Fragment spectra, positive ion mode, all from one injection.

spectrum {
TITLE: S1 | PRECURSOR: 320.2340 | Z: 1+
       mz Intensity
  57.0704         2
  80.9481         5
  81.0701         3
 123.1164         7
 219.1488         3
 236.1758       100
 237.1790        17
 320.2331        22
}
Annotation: Formula candidates: C18H30N3O2+ (score 0.50, explains 75%). Top candidate: [M+H]+ of C18H29N3O2. Assuming C18H30N3O2+: assigned ions: 236.1758 C13H22N3O+, 123.1164 C9H15+. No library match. Eluted at 217 s.

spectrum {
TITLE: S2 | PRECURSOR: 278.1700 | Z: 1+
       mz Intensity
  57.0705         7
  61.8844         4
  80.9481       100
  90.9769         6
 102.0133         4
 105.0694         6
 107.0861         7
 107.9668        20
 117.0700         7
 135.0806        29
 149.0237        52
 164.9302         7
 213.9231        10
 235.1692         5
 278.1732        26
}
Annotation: By mass alone: 117.0700 C9H9+, 107.0861 C8H11+, 105.0694 C8H9+, 57.0705 C4H9+. No formula scored well. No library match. Eluted at 220 s.

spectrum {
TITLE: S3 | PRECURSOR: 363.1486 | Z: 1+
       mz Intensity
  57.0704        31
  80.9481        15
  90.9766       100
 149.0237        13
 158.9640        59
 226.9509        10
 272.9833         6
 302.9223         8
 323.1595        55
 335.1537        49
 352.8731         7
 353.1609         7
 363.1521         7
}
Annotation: Neutral losses: CO to 335.1537. By mass alone: 57.0704 C4H9+. No formula scored well. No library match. Eluted at 236 s.

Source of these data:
Mass spectrometer: Q Exactive
Run type: blank
Method: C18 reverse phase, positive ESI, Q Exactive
Tags: SEED, untargeted metabolomics, fecal
